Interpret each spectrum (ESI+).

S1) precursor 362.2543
peakList = [(327.2166, 43, "C18H31O5+ loss of H2O + NH3"), (291.1954, 32, "C18H27O3+ loss of H9NO3"), (249.1849, 100, "C16H25O2+"), (167.0707, 30, "C9H11O3+"), (163.1121, 73, "C11H15O+"), (163.0757, 25, "C10H11O2+"), (157.0862, 46, "C8H13O3+"), (155.1068, 40, "C9H15O2+"), (153.0910, 25, "C9H13O2+"), (151.1117, 30, "C10H15O+"), (149.0600, 66, "C9H9O2+"), (139.0754, 44, "C8H11O2+"), (127.1118, 35, "C8H15O+"), (125.0962, 38, "C8H13O+"), (123.0808, 28, "C8H11O+"), (111.0807, 28, "C7H11O+"), (109.1014, 33, "C8H13+"), (109.0649, 25, "C7H9O+"), (107.0858, 28, "C8H11+"), (105.0337, 68, "C7H5O+"), (97.0650, 31, "C6H9O+"), (95.0857, 41, "C7H11+"), (93.0700, 30, "C7H9+"), (85.0649, 24, "C5H9O+"), (85.0286, 72, "C4H5O2+"), (83.0494, 27, "C5H7O+"), (81.0701, 31, "C6H9+"), (57.0705, 25, "C4H9+")]
-> Ion C18H36NO6+, likely [M+NH4]+ of C18H32O6; structure open. (p = 0.79). RT 174 s.

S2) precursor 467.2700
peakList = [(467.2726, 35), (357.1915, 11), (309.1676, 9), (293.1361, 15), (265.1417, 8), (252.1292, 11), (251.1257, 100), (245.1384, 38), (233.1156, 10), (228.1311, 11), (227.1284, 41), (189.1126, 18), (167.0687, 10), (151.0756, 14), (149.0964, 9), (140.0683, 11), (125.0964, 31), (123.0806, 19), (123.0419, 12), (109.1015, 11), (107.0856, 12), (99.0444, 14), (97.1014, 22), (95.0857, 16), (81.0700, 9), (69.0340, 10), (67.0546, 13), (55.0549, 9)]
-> Fragments with one fitting formula: 109.1015 C8H13+, 107.0856 C8H11+, 97.1014 C7H13+, 95.0857 C7H11+, 81.0700 C6H9+, 69.0340 C4H5O+, 67.0546 C5H7+, 55.0549 C4H7+. RT 175 s.

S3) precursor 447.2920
peakList = [(447.2932, 100, "C21H44NaO8+ (precursor)"), (413.2159, 10), (245.1381, 9), (243.1226, 6, "C12H19O5+"), (227.1282, 27, "C12H19O4+"), (191.1066, 4, "C12H15O2+"), (189.1121, 9, "C9H17O4+"), (187.0961, 5, "C9H15O4+"), (169.0863, 4, "C9H13O3+"), (153.0910, 3, "C9H13O2+"), (151.0760, 5, "C9H11O2+"), (143.1070, 5, "C8H15O2+"), (141.0912, 4, "C8H13O2+"), (125.0962, 17, "C8H13O+"), (123.0805, 14, "C8H11O+"), (109.1012, 4, "C8H13+"), (109.0649, 3, "C7H9O+"), (107.0857, 6, "C8H11+"), (99.0442, 7, "C5H7O2+"), (97.1013, 5, "C7H13+"), (95.0857, 5, "C7H11+"), (95.0491, 3, "C6H7O+"), (93.0700, 4, "C7H9+"), (85.0650, 3, "C5H9O+"), (83.0859, 3, "C6H11+"), (81.0702, 5, "C6H9+"), (59.0609, 3), (59.0497, 7, "C3H7O+")]
-> [M+Na]+ of C21H44O8; best candidate, uncertain: PPG (7), CC(O)COC(C)COC(C)COC(C)COC(C)COC(C)COC(C)CO. Likely class: Organooxygen compounds. Another ion of the same compound would help confirm this. (p = 0.61). RT 173 s.

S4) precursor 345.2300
peakList = [(327.2031, 6), (309.2060, 10, "C18H29O4+ loss of 2 H2O"), (291.1947, 12, "C18H27O3+ loss of 3 H2O"), (275.2005, 8), (249.1849, 10, "C16H25O2+ loss of C2H8O4"), (209.1175, 16), (167.1068, 12, "C10H15O2+"), (163.1120, 14, "C11H15O+"), (155.1068, 7, "C9H15O2+"), (149.0963, 100, "C10H13O+"), (133.1009, 7, "C10H13+"), (133.0861, 17, "C6H13O3+"), (131.0856, 21, "C10H11+"), (127.1117, 6, "C8H15O+"), (125.0962, 14, "C8H13O+"), (123.0805, 8, "C8H11O+"), (121.1013, 10, "C9H13+"), (109.1014, 8, "C8H13+"), (109.0648, 7, "C7H9O+"), (107.0857, 19, "C8H11+"), (99.0806, 6, "C6H11O+"), (99.0442, 9, "C5H7O2+"), (95.0856, 10, "C7H11+"), (93.0701, 11, "C7H9+"), (89.0599, 27, "C4H9O2+"), (81.0701, 10, "C6H9+"), (71.0495, 6, "C4H7O+"), (59.0497, 18, "C3H7O+")]
-> Ion formula probably C18H33O6+. Another ion of the same compound would help confirm this. (p = 0.58). RT 174 s.

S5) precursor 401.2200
peakList = [(401.2180, 46, "C20H33O8+ (precursor)"), (383.2062, 9, "C20H31O7+ loss of H2O"), (227.1282, 32, "C12H19O4+"), (213.1122, 29, "C11H17O4+"), (189.1123, 40, "C9H17O4+"), (175.0967, 52, "C8H15O4+"), (171.1021, 11, "C9H15O3+"), (157.0862, 23, "C8H13O3+"), (153.0913, 9, "C9H13O2+"), (150.0631, 7), (149.0600, 25, "C9H9O2+"), (143.1067, 6, "C8H15O2+"), (139.0755, 9, "C8H11O2+"), (135.0805, 8, "C9H11O+"), (129.0910, 9, "C7H13O2+"), (125.0962, 71, "C8H13O+"), (111.0806, 45, "C7H11O+"), (107.0856, 17, "C8H11+"), (99.0442, 11, "C5H7O2+"), (97.1013, 66, "C7H13+"), (93.0700, 10, "C7H9+"), (84.0891, 6), (83.0858, 100, "C6H11+"), (81.0701, 7, "C6H9+"), (79.0546, 8, "C6H7+"), (69.0703, 15, "C5H9+"), (67.0547, 10, "C5H7+"), (55.0548, 32, "C4H7+")]
-> Ion formula probably C20H33O8+. (p = 0.70). RT 175 s.

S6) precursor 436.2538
peakList = [(402.2203, 13), (401.2172, 52, "C20H33O8+ loss of H2O + NH3"), (383.2067, 19, "C20H31O7+ loss of 2 H2O + NH3"), (246.1418, 13), (245.1384, 100, "C12H21O5+"), (232.1263, 12), (231.1229, 94, "C11H19O5+"), (228.1315, 11), (227.1282, 84, "C12H19O4+"), (214.1158, 8), (213.1123, 67, "C11H17O4+"), (191.0704, 13, "C11H11O3+"), (190.1157, 5), (189.1123, 53, "C9H17O4+"), (175.0967, 46, "C8H15O4+"), (171.1018, 16, "C9H15O3+"), (157.0861, 27, "C8H13O3+"), (149.0600, 13, "C9H9O2+"), (147.0442, 9, "C9H7O2+"), (139.0754, 6, "C8H11O2+"), (135.0805, 5, "C9H11O+"), (129.0911, 7, "C7H13O2+"), (125.0962, 49, "C8H13O+"), (111.0806, 26, "C7H11O+"), (107.0857, 8, "C8H11+"), (97.1013, 27, "C7H13+"), (83.0857, 40, "C6H11+"), (55.0548, 9, "C4H7+")]
-> Ion formula probably C20H38NO9+. RT 174 s.

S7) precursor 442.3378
peakList = [(425.3115, 3), (251.1855, 2), (233.1750, 4, "C12H25O4+"), (176.1365, 1), (175.1331, 14, "C9H19O3+"), (118.0944, 3), (117.0911, 40, "C6H13O2+"), (115.0755, 3), (101.0963, 2), (99.0806, 2), (60.0530, 3), (59.0497, 100, "C3H7O+"), (57.0341, 7, "C3H5O+")]
-> Likely PPG (7), CC(O)COC(C)COC(C)COC(C)COC(C)COC(C)COC(C)CO (C21H44O8, [M+NH4]+). (p = 0.86). RT 173 s.
Possible structures for C21H44O8 [M+NH4]+ (probability): PPG (7), CC(O)COC(C)COC(C)COC(C)COC(C)COC(C)COC(C)CO (0.86); CC(O)COCC(C)OCC(C)OCC(C)OCC(C)OCC(C)OCC(C)O (0.03); other (0.11)

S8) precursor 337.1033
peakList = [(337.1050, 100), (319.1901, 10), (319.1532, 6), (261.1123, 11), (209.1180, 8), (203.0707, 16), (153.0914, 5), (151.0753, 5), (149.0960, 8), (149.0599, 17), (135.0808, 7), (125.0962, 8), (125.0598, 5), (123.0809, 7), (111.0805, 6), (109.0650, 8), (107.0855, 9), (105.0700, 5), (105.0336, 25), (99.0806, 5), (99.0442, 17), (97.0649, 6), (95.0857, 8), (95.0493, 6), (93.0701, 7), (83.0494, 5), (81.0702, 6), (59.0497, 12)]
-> Tentative formulas, best first: C15H17N2O7+ 0.29. Fragments with one fitting formula: 107.0855 C8H11+, 105.0700 C8H9+, 95.0857 C7H11+, 93.0701 C7H9+, 81.0702 C6H9+, 59.0497 C3H7O+. RT 174 s.

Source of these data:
Species: Homo sapiens
MS platform: Q Exactive
Method: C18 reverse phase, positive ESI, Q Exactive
Time: day 1
Extract: ethanol-water (9:1)
Material: feces
Repository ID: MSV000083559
